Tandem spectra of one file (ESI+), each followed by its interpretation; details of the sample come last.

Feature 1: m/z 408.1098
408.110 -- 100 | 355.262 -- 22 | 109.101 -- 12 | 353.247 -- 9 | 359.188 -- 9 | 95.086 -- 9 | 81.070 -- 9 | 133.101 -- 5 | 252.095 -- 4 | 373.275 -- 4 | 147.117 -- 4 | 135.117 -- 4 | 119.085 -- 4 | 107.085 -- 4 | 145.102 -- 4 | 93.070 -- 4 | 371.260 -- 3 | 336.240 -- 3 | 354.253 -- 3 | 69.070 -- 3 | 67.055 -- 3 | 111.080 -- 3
C18H19N5NaO3S+; most likely C18H19N5O3S as [M+Na]+. No structure assigned. Another ion of the same compound would help confirm this. Observed at 309 s.
Peak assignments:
- 408.110 C18H19N5NaO3S+ precursor
- 252.095 C15H17NaS+•
- 147.117 C11H15+
- 145.102 C11H13+
- 135.117 C10H15+
- 133.101 C10H13+
- 119.085 C9H11+
- 111.080 C7H11O+
- 109.101 C8H13+
- 107.085 C8H11+
- 95.086 C7H11+
- 93.070 C7H9+
- 81.070 C6H9+
- 69.070 C5H9+
- 67.055 C5H7+

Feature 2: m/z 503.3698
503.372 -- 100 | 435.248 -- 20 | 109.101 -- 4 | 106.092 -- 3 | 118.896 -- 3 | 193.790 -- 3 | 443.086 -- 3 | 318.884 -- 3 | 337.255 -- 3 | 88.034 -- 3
Ion formula probably C29H52NaO5+. Another ion of the same compound would help confirm this. Observed at 314 s.

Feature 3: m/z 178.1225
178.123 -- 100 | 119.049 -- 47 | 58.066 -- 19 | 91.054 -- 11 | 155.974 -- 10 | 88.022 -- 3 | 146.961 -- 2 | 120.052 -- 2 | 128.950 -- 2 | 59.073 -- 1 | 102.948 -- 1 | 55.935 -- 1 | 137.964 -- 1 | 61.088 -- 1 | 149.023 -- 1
C11H16NO+; most likely C11H16NO as [M]+. No structure assigned. A better scan would help confirm this. Observed at 306 s.
Peak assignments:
- 178.123 C11H16NO+ precursor
- 119.049 C8H7O+ (C3H9N lost)
- 91.054 C7H7+ (C4H9NO lost)
- 58.066 C3H8N+ (C8H8O lost)
Candidates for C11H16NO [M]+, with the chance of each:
- (2-formylphenyl)methyl-trimethylazanium, C[N+](C)(C)Cc1ccccc1C=O: 31%
- trimethyl(phenacyl)azanium, C[N+](C)(C)CC(=O)c1ccccc1: 12%
- (3-formylphenyl)methyl-trimethylazanium, C[N+](C)(C)Cc1cccc(C=O)c1: 11%
- (4-formylphenyl)methyl-trimethylazanium, C[N+](C)(C)Cc1ccc(C=O)cc1: 9%
- something else: 37%

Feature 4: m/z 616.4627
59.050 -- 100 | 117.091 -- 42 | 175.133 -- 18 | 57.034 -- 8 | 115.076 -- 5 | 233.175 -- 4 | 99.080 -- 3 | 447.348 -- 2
Likely PPG (10), CC(O)COC(C)COC(C)COC(C)COC(C)COC(C)COC(C)COC(C)COC(C)COC(C)CO (C30H62O11, [M+NH4]+). Class: Organooxygen compounds. Observed at 315 s.
Peak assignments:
- 233.175 C12H25O4+
- 175.133 C9H19O3+
- 117.091 C6H13O2+
- 115.076 C6H11O2+
- 59.050 C3H7O+
- 57.034 C3H5O+
Candidates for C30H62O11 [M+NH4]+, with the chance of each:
- PPG (10), CC(O)COC(C)COC(C)COC(C)COC(C)COC(C)COC(C)COC(C)COC(C)COC(C)CO: 81%
- CC(O)COC(C)COC(C)COC(C)COC(C)COCC(C)OCC(C)OCC(C)OCC(C)OCC(C)O: 6%
- something else: 13%

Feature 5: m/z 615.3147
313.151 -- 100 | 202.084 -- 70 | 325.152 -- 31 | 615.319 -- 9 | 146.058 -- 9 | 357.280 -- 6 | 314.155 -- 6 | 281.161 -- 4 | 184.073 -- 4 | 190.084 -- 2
Likely Urobilinogen, CCC1=C(C)C(Cc2[nH]c(Cc3[nH]c(CC4NC(=O)C(C)=C4CC)c(C)c3CCC(=O)O)c(CCC(=O)O)c2C)NC1=O (C33H44N4O6, [M+Na]+). Observed at 309 s.
Peak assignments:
- 615.319 C33H44N4NaO6+ precursor
- 357.280 C24H37O2+
- 281.161 C13H21N4O3+
- 202.084 C10H13NNaO2+
- 146.058 C7H9NNaO+
Candidates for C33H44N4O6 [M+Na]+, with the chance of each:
- Urobilinogen, CCC1=C(C)C(Cc2[nH]c(Cc3[nH]c(CC4NC(=O)C(C)=C4CC)c(C)c3CCC(=O)O)c(CCC(=O)O)c2C)NC1=O: 74%
- CCC1=C(C)C(Cc2[nH]c(Cc3[nH]c(CC4NC(=O)C(CC)=C4C)c(C)c3CCC(=O)O)c(CCC(=O)O)c2C)NC1=O: 8%
- something else: 18%

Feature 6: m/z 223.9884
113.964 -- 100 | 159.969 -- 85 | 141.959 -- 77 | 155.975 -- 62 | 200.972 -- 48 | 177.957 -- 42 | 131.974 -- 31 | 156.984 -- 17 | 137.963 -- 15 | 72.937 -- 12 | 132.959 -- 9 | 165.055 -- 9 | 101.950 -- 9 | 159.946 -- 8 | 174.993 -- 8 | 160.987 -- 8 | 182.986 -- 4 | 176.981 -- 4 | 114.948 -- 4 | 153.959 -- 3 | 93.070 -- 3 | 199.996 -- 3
Reads as inorganic or metal-containing ion. Observed at 306 s.

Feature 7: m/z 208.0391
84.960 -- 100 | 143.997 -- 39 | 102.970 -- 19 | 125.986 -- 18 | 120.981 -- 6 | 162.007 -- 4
Likely calcium adduct ion: CaC7H10N3O2+. Observed at 310 s.

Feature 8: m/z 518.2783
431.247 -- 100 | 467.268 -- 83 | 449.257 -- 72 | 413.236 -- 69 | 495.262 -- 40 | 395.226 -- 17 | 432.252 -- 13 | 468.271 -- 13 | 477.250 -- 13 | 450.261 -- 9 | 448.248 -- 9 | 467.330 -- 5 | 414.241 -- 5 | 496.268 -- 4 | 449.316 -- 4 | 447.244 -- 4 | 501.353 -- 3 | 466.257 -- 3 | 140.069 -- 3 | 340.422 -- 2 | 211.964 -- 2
Ranked ion formulas (unconfirmed): C25H44NO8S+ 0.36. Observed at 316 s.

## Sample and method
Sample origin: Mus musculus
Instrument: Q Exactive
Preparation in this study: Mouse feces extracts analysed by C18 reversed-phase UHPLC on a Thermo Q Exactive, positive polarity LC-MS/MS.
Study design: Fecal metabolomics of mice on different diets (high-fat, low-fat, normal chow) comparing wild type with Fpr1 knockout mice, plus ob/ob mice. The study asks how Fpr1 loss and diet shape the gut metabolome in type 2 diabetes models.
Material: feces
Medium: low-fat diet
Genotype: Fpr1 knockout
Title: SEED - Fpr1
Repository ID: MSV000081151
